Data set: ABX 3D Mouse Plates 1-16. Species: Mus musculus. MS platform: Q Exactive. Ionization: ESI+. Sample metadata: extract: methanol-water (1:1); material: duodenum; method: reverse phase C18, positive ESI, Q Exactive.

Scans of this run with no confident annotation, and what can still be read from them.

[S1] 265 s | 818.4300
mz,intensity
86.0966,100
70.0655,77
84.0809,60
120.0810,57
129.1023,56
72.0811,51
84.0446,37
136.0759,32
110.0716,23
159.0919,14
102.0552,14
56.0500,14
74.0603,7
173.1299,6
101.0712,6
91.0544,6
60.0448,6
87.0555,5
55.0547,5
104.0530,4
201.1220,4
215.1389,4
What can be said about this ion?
Small ions: 159.0919 C10H11N2+, 136.0759 C8H10NO+, 120.0810 C8H10N+, 110.0716 C5H8N3+, 102.0552 C4H8NO2+, 101.0712 C4H9N2O+, 91.0544 C7H7+, 87.0555 C3H7N2O+, 86.0966 C5H12N+, 84.0809 C5H10N+, 84.0446 C4H6NO+, 74.0603 C3H8NO+, 72.0811 C4H10N+, 70.0655 C4H8N+, 60.0448 C2H6NO+, 56.0500 C3H6N+.

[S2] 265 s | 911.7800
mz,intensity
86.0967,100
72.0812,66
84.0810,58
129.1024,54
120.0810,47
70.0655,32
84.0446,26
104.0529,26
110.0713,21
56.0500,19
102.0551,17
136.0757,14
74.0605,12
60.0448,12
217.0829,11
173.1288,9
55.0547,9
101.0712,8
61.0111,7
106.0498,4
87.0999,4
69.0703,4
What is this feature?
Small ions: 173.1288 C8H17N2O2+, 136.0757 C8H10NO+, 120.0810 C8H10N+, 110.0713 C5H8N3+, 102.0551 C4H8NO2+, 101.0712 C4H9N2O+, 86.0967 C5H12N+, 84.0810 C5H10N+, 84.0446 C4H6NO+, 74.0605 C3H8NO+, 72.0812 C4H10N+, 70.0655 C4H8N+, 60.0448 C2H6NO+, 56.0500 C3H6N+, 55.0547 C4H7+.

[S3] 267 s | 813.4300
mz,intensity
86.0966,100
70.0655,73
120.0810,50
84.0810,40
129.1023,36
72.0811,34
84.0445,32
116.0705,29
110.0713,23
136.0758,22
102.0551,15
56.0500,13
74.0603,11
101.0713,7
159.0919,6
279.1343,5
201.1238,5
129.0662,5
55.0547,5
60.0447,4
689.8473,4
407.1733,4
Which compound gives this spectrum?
Small ions: 159.0919 C10H11N2+, 136.0758 C8H10NO+, 120.0810 C8H10N+, 116.0705 C5H10NO2+, 110.0713 C5H8N3+, 102.0551 C4H8NO2+, 101.0713 C4H9N2O+, 86.0966 C5H12N+, 84.0810 C5H10N+, 84.0445 C4H6NO+, 74.0603 C3H8NO+, 72.0811 C4H10N+, 70.0655 C4H8N+, 56.0500 C3H6N+.

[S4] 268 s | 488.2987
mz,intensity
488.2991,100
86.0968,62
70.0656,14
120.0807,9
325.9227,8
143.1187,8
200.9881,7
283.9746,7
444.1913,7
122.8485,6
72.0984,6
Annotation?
Likely glycocholic acid, CC(CCC(=O)NCC(=O)O)C1CCC2C3C(O)CC4CC(O)CCC4(C)C3CC(O)C12C or a close isomer (C26H43NO6, [M+Na]+). Likely class: Steroids and steroid derivatives. This scan alone may not settle the call.
Structure candidates for C26H43NO6 [M+Na]+, most likely first: CC(CCC(=O)NCC(=O)O)C1CCC2C3CC(O)C4CC(O)CCC4(C)C3CC(O)C12C, p=0.11; glycocholic acid, CC(CCC(=O)NCC(=O)O)C1CCC2C3C(O)CC4CC(O)CCC4(C)C3CC(O)C12C, p=0.08; glycohyocholic acid, CC(CCC(=O)NCC(=O)O)C1CCC2C3C(O)C(O)C4CC(O)CCC4(C)C3CCC12C, p=0.07; CC(CCC(=O)NCC(=O)O)C1CCC2C3(O)CCC4CC(O)CCC4(C)C3CC(O)C12C, p=0.06; something else, p=0.68
Annotated peaks: 488.2991: C26H43NNaO6+ precursor; 120.0807: C8H10N+; 86.0968: C5H12N+; 70.0656: C4H8N+

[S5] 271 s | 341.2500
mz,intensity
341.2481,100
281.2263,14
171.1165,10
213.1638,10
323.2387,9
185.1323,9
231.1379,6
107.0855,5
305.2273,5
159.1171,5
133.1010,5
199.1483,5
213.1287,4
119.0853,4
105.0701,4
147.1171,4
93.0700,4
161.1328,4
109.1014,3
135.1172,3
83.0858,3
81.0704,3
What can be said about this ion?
Neutral losses: H2O to 323.2387. Small ions: 135.1172 C10H15+, 133.1010 C10H13+, 119.0853 C9H11+, 109.1014 C8H13+, 107.0855 C8H11+, 105.0701 C8H9+, 93.0700 C7H9+, 83.0858 C6H11+, 81.0704 C6H9+.

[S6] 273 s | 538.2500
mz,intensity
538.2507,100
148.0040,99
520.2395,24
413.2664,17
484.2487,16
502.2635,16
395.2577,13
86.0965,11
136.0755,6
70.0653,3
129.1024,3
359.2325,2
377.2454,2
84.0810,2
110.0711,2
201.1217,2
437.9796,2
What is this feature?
Neutral losses: H2O to 520.2395. Small ions: 86.0965 C5H12N+.

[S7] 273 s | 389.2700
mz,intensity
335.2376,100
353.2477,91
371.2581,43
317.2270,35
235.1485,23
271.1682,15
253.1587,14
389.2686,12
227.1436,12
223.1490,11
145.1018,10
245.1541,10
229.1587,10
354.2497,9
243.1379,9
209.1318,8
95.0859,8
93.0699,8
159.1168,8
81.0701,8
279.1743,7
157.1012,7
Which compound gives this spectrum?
[M+H-H2O]+ of C24H38O5, probably 7-Ketodeoxycholic acid, CC(CCC(=O)O)C1CCC2C3C(=O)CC4CC(O)CCC4(C)C3CC(O)C12C.
Structure candidates, most likely first: 7-Ketodeoxycholic acid, CC(CCC(=O)O)C1CCC2C3C(=O)CC4CC(O)CCC4(C)C3CC(O)C12C as [M+H-H2O]+, p=0.73; 9(11),(5beta)-Cholenic acid-3alpha-ol-12-one, CC(CCC(=O)O)C1CCC2C3CCC4CC(O)CCC4(C)C3=CC(=O)C12C as [M+H]+, p=0.04; something else, p=0.23
Annotated peaks: 389.2686: C24H37O4+ precursor; 371.2581: C24H35O3+; 353.2477: C24H33O2+; 335.2376: C24H31O+; 317.2270: C24H29+; 245.1541: C16H21O2+; 243.1379: C16H19O2+; 229.1587: C16H21O+; 227.1436: C16H19O+; 209.1318: C16H17+; 159.1168: C12H15+; 157.1012: C12H13+; 145.1018: C11H13+; 95.0859: C7H11+; 93.0699: C7H9+; 81.0701: C6H9+

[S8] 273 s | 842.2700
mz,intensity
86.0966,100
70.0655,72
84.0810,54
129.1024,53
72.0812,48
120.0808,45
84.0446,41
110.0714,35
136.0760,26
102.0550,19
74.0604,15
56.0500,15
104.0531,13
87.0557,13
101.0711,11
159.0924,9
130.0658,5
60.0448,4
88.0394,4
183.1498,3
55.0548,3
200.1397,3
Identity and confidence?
Small ions: 159.0924 C10H11N2+, 136.0760 C8H10NO+, 120.0808 C8H10N+, 110.0714 C5H8N3+, 102.0550 C4H8NO2+, 101.0711 C4H9N2O+, 87.0557 C3H7N2O+, 86.0966 C5H12N+, 84.0810 C5H10N+, 84.0446 C4H6NO+, 74.0604 C3H8NO+, 72.0812 C4H10N+, 70.0655 C4H8N+, 56.0500 C3H6N+.

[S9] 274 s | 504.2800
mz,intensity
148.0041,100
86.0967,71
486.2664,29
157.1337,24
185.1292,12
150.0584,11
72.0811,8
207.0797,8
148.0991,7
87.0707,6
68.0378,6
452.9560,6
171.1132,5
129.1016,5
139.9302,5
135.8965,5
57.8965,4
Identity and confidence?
Small ions: 171.1132 C8H15N2O2+, 157.1337 C8H17N2O+, 86.0967 C5H12N+, 72.0811 C4H10N+.

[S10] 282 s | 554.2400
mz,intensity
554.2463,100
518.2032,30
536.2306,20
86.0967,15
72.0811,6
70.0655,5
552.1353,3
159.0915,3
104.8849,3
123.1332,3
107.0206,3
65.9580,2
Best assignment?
Neutral losses: H2O to 536.2306. Small ions: 159.0915 C10H11N2+, 86.0967 C5H12N+, 72.0811 C4H10N+, 70.0655 C4H8N+.

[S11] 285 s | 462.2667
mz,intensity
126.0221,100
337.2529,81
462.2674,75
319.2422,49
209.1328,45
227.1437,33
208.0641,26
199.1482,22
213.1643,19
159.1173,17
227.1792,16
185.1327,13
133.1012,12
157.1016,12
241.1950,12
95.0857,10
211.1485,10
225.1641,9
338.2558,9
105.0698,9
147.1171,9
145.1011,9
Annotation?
Tentative composition C26H40NO4S+.
Annotated peaks: 462.2674: C26H40NO4S+ precursor; 337.2529: C24H33O+; 319.2422: C24H31+; 241.1950: C18H25+; 227.1792: C17H23+; 227.1437: C16H19O+; 225.1641: C17H21+; 213.1643: C16H21+; 211.1485: C16H19+; 209.1328: C16H17+; 208.0641: C7H14NO4S+; 199.1482: C15H19+; 185.1327: C14H17+; 159.1173: C12H15+; 157.1016: C12H13+; 147.1171: C11H15+; 145.1011: C11H13+; 133.1012: C10H13+; 126.0221: C2H8NO3S+; 105.0698: C8H9+; 95.0857: C7H11+

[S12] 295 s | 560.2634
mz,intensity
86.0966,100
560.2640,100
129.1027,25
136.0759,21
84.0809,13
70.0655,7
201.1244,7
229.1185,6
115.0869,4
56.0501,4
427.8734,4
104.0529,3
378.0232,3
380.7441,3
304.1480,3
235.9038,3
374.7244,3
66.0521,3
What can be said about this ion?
Small ions: 136.0759 C8H10NO+, 86.0966 C5H12N+, 84.0809 C5H10N+, 70.0655 C4H8N+.

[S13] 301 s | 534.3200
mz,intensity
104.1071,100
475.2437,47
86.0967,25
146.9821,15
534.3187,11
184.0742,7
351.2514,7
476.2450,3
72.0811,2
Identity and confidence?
Tentatively the lipid LPC 16:0;O (C24H50NO8P, [M+Na]+).
Annotated peaks: 534.3187: C24H50NNaO8P+ precursor; 475.2437: C21H41NaO8P+; 351.2514: C19H36NaO4+; 146.9821: C2H5NaO4P+; 104.1071: C5H14NO+; 86.0967: C5H12N+

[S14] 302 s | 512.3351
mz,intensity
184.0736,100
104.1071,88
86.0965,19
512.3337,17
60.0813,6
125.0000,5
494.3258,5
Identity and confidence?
Tentatively the lipid LPC 16:0;O (C24H50NO8P, [M+H]+).
Annotated peaks: 512.3337: C24H51NO8P+ precursor; 494.3258: C24H49NO7P+; 184.0736: C5H15NO4P+; 125.0000: C2H6O4P+; 104.1071: C5H14NO+; 86.0965: C5H12N+; 60.0813: C3H10N+

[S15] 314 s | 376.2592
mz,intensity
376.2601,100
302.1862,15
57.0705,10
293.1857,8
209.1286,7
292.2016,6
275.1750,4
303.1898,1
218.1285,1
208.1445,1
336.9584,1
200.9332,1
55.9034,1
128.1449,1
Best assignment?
[M+H]+ of C21H33N3O3, probably CC(C)(C)C(=O)Nc1cc(NC(=O)C(C)(C)C)cc(NC(=O)C(C)(C)C)c1. Likely class: Benzene and substituted derivatives.
Structure candidates for C21H33N3O3 [M+H]+, most likely first: CC(C)(C)C(=O)Nc1cc(NC(=O)C(C)(C)C)cc(NC(=O)C(C)(C)C)c1, p=0.75; something else, p=0.25
Annotated peaks: 376.2601: C21H34N3O3+ precursor; 302.1862: C17H24N3O2+; 293.1857: C16H25N2O3+; 292.2016: C16H26N3O2+ (piece *Nc1cc(NC(=O)C(C)(C)C)cc(NC(=O)C(C)(C)C)c1); 275.1750: C16H23N2O2+ (piece *c1cc(NC(=O)C(C)(C)C)cc(NC(=O)C(C)(C)C)c1); 218.1285: C12H16N3O+; 209.1286: C11H17N2O2+; 208.1445: C11H18N3O+; 57.0705: C4H9+ (piece *C(C)(C)C)

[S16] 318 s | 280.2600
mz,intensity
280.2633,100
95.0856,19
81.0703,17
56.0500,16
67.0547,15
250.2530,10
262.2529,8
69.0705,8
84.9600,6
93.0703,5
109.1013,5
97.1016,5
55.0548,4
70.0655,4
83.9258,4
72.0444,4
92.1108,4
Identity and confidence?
Small ions: 72.0444 C3H6NO+, 70.0655 C4H8N+, 69.0705 C5H9+, 67.0547 C5H7+, 56.0500 C3H6N+, 55.0548 C4H7+.

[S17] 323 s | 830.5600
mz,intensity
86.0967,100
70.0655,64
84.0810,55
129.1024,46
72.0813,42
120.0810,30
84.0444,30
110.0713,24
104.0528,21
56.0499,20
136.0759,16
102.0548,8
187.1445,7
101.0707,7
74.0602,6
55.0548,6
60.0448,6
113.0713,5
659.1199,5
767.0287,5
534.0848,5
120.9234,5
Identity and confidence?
Small ions: 136.0759 C8H10NO+, 120.0810 C8H10N+, 110.0713 C5H8N3+, 102.0548 C4H8NO2+, 101.0707 C4H9N2O+, 86.0967 C5H12N+, 84.0810 C5H10N+, 84.0444 C4H6NO+, 74.0602 C3H8NO+, 72.0813 C4H10N+, 70.0655 C4H8N+, 60.0448 C2H6NO+, 56.0499 C3H6N+, 55.0548 C4H7+.

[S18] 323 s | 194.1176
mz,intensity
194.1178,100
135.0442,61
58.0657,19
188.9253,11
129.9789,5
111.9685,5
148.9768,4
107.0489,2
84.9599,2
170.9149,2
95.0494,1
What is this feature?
[M]+ of C11H16NO2; best candidate, uncertain: (4-carboxyphenyl)methyl-trimethylazanium, C[N+](C)(C)Cc1ccc(C(=O)O)cc1. This scan alone may not settle the call.
Structure candidates for C11H16NO2 [M]+, most likely first: (4-carboxyphenyl)methyl-trimethylazanium, C[N+](C)(C)Cc1ccc(C(=O)O)cc1, p=0.62; (3-carboxyphenyl)methyl-trimethylazanium, C[N+](C)(C)Cc1cccc(C(=O)O)c1, p=0.03; something else, p=0.35
Annotated peaks: 194.1178: C11H16NO2+ precursor; 135.0442: C8H7O2+; 58.0657: C3H8N+

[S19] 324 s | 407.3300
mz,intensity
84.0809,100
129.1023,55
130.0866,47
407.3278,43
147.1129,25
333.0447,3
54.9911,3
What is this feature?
Small ions: 147.1129 C6H15N2O2+, 130.0866 C6H12NO2+, 84.0809 C5H10N+.

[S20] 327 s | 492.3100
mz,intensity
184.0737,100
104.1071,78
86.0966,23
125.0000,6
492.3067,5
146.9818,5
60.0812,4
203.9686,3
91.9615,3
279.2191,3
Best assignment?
Tentatively the lipid LPC 16:2 (C24H46NO7P, [M+H]+).
Annotated peaks: 492.3067: C24H47NO7P+ precursor; 184.0737: C5H15NO4P+; 125.0000: C2H6O4P+; 104.1071: C5H14NO+; 86.0966: C5H12N+

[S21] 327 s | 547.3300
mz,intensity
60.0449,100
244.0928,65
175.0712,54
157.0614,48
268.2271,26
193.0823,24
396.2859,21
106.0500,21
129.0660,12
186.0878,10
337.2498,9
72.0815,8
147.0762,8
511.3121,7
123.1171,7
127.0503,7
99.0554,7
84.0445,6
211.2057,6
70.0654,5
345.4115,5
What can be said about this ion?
Small ions: 157.0614 C6H9N2O3+, 147.0762 C5H11N2O3+, 129.0660 C5H9N2O2+, 127.0503 C5H7N2O2+, 123.1171 C9H15+, 106.0500 C3H8NO3+, 99.0554 C4H7N2O+, 84.0445 C4H6NO+, 72.0815 C4H10N+, 70.0654 C4H8N+, 60.0449 C2H6NO+.

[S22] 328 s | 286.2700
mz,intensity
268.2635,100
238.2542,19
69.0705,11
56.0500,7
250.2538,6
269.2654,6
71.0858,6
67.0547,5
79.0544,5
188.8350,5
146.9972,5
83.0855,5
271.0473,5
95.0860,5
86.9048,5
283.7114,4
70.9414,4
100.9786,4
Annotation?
Small ions: 79.0544 C6H7+, 71.0858 C5H11+, 69.0705 C5H9+, 67.0547 C5H7+, 56.0500 C3H6N+.
